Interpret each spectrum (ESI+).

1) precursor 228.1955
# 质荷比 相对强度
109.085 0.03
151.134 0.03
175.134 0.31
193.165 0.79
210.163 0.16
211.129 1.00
Composition C13H26NO2+; not identified further. This scan alone may not settle the call. Much of the strong signal is not assigned to this ion. RT 6.5 min.

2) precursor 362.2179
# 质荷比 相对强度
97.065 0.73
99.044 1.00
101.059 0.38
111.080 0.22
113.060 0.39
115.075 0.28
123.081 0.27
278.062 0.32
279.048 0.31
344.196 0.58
C17H32NO7+; most likely C17H28O7 as [M+NH4]+. No structure assigned. This scan alone may not settle the call. (p = 0.71). RT 6.8 min.
Peak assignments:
123.081 C8H11O+
115.075 C6H11O2+
113.060 C6H9O2+
111.080 C7H11O+
101.059 C5H9O2+
99.044 C5H7O2+
97.065 C6H9O+

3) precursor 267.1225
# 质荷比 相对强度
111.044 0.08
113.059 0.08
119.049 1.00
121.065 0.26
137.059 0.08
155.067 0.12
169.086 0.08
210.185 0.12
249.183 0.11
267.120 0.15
Best ion formula, uncertain: C14H19O5+. (p = 0.59). RT 7.5 min.
Peak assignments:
267.120 C14H19O5+ (precursor)
169.086 C9H13O3+ (C5H6O2 lost)
137.059 C8H9O2+
121.065 C8H9O+
119.049 C8H7O+
113.059 C6H9O2+
111.044 C6H7O2+

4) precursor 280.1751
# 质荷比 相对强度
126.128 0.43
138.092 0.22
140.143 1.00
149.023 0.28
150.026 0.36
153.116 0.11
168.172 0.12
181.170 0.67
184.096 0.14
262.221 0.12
Low-mass fragments fit 140.143 C9H18N+, 138.092 C8H12NO+, 126.128 C8H16N+. RT 10.0 min.

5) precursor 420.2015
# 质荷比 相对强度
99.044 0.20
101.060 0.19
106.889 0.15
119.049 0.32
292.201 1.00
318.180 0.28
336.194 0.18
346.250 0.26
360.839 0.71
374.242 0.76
Low-mass fragments fit 101.060 C5H9O2+, 99.044 C5H7O2+. RT 7.2 min.

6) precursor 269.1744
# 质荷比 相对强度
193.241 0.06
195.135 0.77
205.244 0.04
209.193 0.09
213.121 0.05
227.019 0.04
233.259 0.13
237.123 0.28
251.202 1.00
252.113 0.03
Composition C15H25O4+; not identified further. This scan alone may not settle the call. Much of the strong signal is not assigned to this ion. RT 9.8 min.

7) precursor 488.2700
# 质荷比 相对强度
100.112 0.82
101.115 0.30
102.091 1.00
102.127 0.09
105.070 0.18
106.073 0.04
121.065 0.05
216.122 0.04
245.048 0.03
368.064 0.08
Low-mass fragments fit 105.070 C8H9+, 102.127 C6H16N+, 102.091 C5H12NO+, 100.112 C6H14N+. RT 7.9 min.

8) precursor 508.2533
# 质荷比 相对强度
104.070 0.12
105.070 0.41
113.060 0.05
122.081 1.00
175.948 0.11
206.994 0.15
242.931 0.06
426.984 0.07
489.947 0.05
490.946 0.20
Low-mass fragments fit 122.081 C4H12NO3+, 105.070 C8H9+, 104.070 C4H10NO2+. RT 7.9 min.

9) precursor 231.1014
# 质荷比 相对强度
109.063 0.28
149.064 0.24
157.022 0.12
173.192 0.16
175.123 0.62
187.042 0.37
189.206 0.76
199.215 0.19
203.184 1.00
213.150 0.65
Composition C14H15O3+; not identified further. This scan alone may not settle the call. Much of the strong signal is not assigned to this ion. RT 7.6 min.

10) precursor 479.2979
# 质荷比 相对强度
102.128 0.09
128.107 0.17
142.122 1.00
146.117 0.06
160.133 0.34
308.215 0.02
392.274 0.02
Low-mass fragments fit 146.117 C7H16NO2+, 142.122 C8H16NO+, 128.107 C7H14NO+, 102.128 C6H16N+. RT 6.2 min.

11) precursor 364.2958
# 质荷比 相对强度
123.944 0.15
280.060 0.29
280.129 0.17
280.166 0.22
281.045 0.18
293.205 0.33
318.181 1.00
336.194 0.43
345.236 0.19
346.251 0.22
No confident match or formula. RT 7.3 min.

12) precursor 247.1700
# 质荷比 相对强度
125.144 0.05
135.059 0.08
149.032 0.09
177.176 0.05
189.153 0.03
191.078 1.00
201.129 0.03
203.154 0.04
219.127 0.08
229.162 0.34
Composition C16H23O2+; not identified further. This scan alone may not settle the call. Much of the strong signal is not assigned to this ion. RT 9.7 min.

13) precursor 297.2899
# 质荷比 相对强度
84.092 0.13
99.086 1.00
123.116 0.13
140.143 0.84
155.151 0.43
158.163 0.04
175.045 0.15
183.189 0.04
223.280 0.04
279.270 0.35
Low-mass fragments fit 140.143 C9H18N+, 123.116 C9H15+. RT 10.1 min.

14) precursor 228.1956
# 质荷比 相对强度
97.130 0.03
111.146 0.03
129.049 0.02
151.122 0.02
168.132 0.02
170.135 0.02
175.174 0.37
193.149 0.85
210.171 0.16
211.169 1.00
Composition C13H26NO2+; not identified further. This scan alone may not settle the call. Much of the strong signal is not assigned to this ion. RT 7.4 min.

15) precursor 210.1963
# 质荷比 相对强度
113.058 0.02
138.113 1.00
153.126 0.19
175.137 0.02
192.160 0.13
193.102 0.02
Composition C12H24N3+; not identified further. This scan alone may not settle the call. Much of the strong signal is not assigned to this ion. RT 10.0 min.

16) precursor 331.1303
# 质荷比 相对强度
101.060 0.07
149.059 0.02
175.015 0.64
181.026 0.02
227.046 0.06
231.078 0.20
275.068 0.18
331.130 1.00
Best ion formula, uncertain: C15H24O6P+. (p = 0.50). RT 10.3 min.
Candidates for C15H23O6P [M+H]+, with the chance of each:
CCCCOP(=O)(OCC1(CO)COC1)Oc1ccccc1 (in silico): 0.15
none of these: 0.85
Peak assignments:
331.130 C15H24O6P+ (precursor)
275.068 C11H16O6P+ (C4H8 lost)
231.078 C10H16O4P+
227.046 C10H12O4P+
175.015 C6H8O4P+
101.060 C5H9O2+

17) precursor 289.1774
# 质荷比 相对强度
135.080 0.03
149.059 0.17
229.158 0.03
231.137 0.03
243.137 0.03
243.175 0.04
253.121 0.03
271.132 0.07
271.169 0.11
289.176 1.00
Low-mass fragments fit 135.080 C9H11O+. RT 9.7 min.

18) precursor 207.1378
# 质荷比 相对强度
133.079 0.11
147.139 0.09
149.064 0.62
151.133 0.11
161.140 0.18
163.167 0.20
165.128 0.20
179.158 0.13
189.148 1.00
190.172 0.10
Composition C13H19O2+; not identified further. This scan alone may not settle the call. Much of the strong signal is not assigned to this ion. RT 6.3 min.

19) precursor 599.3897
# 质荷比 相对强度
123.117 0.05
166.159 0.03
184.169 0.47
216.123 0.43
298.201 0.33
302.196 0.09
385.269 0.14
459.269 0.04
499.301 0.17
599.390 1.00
Low-mass fragments fit 166.159 C11H20N+, 123.117 C9H15+. Candidate ion formulas, none certain: C31H55N2O9+, score 0.25. RT 10.2 min.

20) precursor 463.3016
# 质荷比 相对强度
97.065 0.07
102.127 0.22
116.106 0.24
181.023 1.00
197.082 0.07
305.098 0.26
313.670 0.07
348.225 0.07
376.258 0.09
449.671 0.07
Low-mass fragments fit 102.127 C6H16N+, 97.065 C6H9O+. RT 6.5 min.

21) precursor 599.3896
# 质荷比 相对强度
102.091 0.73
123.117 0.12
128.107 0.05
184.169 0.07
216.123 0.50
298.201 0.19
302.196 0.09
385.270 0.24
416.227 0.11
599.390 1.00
Low-mass fragments fit 128.107 C7H14NO+, 123.117 C9H15+, 102.091 C5H12NO+. Candidate ion formulas, none certain: C31H55N2O9+, score 0.24. RT 9.3 min.

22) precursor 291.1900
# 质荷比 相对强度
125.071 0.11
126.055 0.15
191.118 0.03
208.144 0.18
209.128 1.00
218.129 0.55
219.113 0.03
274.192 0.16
No annotation. RT 8.8 min.

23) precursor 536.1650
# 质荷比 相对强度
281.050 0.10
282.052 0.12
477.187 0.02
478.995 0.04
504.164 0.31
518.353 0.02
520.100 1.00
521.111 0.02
Reads as siloxane background ion. This scan alone may not settle the call. (p = 0.93). RT 9.3 min.

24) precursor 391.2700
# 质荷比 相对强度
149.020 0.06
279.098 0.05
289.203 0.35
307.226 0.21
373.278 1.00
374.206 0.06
Composition C21H35N4O3+; not identified further. This scan alone may not settle the call. Much of the strong signal is not assigned to this ion. RT 6.6 min.

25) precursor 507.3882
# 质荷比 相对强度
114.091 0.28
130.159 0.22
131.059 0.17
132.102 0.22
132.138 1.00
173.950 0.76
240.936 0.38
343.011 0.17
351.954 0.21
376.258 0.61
Low-mass fragments fit 132.138 C7H18NO+, 132.102 C6H14NO2+, 131.059 C8H7N2+, 130.159 C8H20N+, 114.091 C6H12NO+. RT 8.6 min.

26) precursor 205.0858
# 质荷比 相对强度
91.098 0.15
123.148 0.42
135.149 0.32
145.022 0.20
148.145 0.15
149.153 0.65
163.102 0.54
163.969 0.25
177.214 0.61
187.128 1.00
Best ion formula, uncertain: C12H13O3+. This scan alone may not settle the call. Much of the strong signal is not assigned to this ion. RT 9.9 min.

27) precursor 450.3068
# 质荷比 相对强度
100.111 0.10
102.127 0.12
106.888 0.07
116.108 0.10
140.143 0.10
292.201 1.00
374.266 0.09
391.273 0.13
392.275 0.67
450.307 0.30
Low-mass fragments fit 140.143 C9H18N+, 102.127 C6H16N+, 100.111 C6H14N+. RT 6.4 min.

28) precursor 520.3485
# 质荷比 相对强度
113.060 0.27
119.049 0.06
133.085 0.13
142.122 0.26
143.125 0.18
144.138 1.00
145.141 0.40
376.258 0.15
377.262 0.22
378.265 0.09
Low-mass fragments fit 113.060 C6H9O2+. RT 8.7 min.

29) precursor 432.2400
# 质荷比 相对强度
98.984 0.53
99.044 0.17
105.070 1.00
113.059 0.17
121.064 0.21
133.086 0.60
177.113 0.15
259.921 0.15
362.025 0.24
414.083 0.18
Best ion formula, uncertain: C25H30N5O2+. RT 9.6 min.

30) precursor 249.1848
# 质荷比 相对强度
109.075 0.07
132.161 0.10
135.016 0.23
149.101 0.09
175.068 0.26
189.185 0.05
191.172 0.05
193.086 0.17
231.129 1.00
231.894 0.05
Composition C16H25O2+; not identified further. This scan alone may not settle the call. Much of the strong signal is not assigned to this ion. RT 9.6 min.

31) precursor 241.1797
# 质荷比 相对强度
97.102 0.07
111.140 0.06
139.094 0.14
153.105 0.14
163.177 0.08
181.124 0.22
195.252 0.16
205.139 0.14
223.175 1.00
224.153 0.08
Composition C14H25O3+; not identified further. This scan alone may not settle the call. Much of the strong signal is not assigned to this ion. RT 9.7 min.

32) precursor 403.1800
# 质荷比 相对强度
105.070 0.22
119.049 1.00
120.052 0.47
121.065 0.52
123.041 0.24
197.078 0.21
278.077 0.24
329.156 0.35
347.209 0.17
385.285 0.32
Low-mass fragments fit 121.065 C8H9O+, 105.070 C8H9+. RT 7.0 min.

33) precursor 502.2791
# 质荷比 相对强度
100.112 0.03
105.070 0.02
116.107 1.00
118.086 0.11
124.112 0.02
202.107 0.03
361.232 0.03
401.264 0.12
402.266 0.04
Low-mass fragments fit 118.086 C5H12NO2+, 116.107 C6H14NO+. RT 7.5 min.

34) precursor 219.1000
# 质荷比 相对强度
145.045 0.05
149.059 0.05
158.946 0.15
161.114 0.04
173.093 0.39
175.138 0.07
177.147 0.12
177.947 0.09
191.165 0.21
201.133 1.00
Composition C13H15O3+; not identified further. This scan alone may not settle the call. Much of the strong signal is not assigned to this ion. RT 6.7 min.

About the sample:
Species: Homo sapiens
Acquired on: LTQ Orbitrap Velos
Material: primary human airway epithelial cells
Time: 36 h
Treatment: mock infection
Extract: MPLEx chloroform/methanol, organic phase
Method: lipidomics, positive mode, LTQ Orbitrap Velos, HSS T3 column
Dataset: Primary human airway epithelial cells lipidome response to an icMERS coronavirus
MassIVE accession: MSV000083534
